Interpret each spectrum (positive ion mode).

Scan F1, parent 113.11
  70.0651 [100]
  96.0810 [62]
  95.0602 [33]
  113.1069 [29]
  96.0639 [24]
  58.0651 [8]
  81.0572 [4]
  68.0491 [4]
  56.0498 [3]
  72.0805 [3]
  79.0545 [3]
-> Unknown. Observed at 5.9 min.

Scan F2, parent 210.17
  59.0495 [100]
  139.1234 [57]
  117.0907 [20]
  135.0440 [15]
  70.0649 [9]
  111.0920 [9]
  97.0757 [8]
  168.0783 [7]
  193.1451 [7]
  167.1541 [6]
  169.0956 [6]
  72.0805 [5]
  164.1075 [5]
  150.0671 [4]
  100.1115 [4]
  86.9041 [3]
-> Low-mass fragments fit 167.1541 C10H19N2+, 139.1234 C8H15N2+, 111.0920 C6H11N2+, 97.0757 C5H9N2+. Observed at 5.9 min.

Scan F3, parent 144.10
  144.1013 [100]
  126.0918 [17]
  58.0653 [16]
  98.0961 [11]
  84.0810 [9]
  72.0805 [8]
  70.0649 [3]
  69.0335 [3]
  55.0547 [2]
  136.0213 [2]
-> Low-mass fragments fit 98.0961 C6H12N+, 72.0805 C4H10N+, 70.0649 C4H8N+, 69.0335 C4H5O+. Observed at 5.8 min.

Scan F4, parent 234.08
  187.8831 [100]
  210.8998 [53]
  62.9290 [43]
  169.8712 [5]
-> Likely inorganic or metal-containing ion. Estimated probability 0.80. Observed at 5.9 min.

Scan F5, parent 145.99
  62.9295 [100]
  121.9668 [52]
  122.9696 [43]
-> Likely inorganic or metal-containing ion. Estimated probability 0.80. Observed at 5.8 min.

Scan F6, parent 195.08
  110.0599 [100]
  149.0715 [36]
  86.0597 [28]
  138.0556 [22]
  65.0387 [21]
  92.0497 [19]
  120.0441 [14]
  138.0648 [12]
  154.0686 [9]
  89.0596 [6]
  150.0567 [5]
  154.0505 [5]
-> Low-mass fragments fit 89.0596 C4H9O2+, 86.0597 C4H8NO+, 65.0387 C5H5+. Observed at 5.8 min.

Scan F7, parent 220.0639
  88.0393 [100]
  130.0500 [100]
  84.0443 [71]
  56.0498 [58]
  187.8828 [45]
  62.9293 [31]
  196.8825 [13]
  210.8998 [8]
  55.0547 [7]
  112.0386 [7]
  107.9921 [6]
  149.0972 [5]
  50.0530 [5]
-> Low-mass fragments fit 130.0500 C5H8NO3+, 88.0393 C3H6NO2+, 84.0443 C4H6NO+, 56.0498 C3H6N+, 55.0547 C4H7+. Observed at 5.9 min.

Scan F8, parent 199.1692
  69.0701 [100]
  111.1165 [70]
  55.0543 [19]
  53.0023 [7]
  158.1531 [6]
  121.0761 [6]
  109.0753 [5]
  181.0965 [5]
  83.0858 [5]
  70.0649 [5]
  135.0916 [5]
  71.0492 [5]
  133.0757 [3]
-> Low-mass fragments fit 111.1165 C8H15+, 83.0858 C6H11+, 69.0701 C5H9+, 55.0543 C4H7+. Observed at 5.8 min.

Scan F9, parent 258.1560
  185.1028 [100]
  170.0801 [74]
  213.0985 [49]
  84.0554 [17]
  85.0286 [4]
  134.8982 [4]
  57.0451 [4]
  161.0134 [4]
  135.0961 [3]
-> Low-mass fragments fit 84.0554 C3H6N3+. Observed at 5.9 min.

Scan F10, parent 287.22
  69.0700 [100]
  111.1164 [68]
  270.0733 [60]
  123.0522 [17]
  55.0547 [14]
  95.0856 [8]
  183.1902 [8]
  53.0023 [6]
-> Low-mass fragments fit 111.1164 C8H15+, 95.0856 C7H11+, 69.0700 C5H9+, 55.0547 C4H7+. Observed at 5.9 min.

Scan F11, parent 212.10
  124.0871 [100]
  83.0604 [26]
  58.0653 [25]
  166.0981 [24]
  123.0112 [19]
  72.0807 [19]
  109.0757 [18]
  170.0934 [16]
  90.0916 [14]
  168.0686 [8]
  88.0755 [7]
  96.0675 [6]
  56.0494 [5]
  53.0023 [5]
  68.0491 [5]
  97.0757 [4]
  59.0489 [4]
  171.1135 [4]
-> Low-mass fragments fit 90.0916 C4H12NO+, 88.0755 C4H10NO+, 83.0604 C4H7N2+, 72.0807 C4H10N+, 58.0653 C3H8N+, 56.0494 C3H6N+. Observed at 5.9 min.

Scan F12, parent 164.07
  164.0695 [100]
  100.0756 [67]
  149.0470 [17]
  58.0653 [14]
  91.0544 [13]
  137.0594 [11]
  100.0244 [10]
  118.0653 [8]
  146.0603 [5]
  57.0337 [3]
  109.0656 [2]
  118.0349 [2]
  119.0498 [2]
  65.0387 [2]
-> Low-mass fragments fit 118.0653 C8H8N+, 100.0756 C5H10NO+, 91.0544 C7H7+, 58.0653 C3H8N+. Observed at 5.8 min.

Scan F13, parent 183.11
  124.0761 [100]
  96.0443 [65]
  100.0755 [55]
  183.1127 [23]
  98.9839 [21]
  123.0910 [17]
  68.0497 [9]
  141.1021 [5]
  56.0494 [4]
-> Low-mass fragments fit 141.1021 C7H13N2O+, 100.0755 C5H10NO+. Observed at 5.9 min.

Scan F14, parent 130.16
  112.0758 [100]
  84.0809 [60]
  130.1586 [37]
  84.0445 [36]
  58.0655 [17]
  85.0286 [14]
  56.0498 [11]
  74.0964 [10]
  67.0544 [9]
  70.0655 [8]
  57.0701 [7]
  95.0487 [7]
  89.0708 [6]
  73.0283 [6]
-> Low-mass fragments fit 74.0964 C4H12N+, 58.0655 C3H8N+, 57.0701 C4H9+. Observed at 5.8 min.

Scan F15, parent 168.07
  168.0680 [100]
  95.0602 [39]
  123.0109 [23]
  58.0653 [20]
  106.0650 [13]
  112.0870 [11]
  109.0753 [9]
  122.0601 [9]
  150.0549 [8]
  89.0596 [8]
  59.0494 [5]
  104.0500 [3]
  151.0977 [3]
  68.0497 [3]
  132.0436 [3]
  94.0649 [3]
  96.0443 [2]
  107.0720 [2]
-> Low-mass fragments fit 106.0650 C7H8N+, 95.0602 C5H7N2+, 94.0649 C6H8N+, 89.0596 C4H9O2+, 59.0494 C3H7O+, 58.0653 C3H8N+. Observed at 5.9 min.

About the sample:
Sample origin: Homo sapiens
MS platform: Q Exactive
Method: pHILIC, Q Exactive, positive mode MS/MS
Clinical group: resistant hypertension patients
Material: urine
Extract: chloroform/methanol/water (1:3:1)
Smoking: ExSmoker
Data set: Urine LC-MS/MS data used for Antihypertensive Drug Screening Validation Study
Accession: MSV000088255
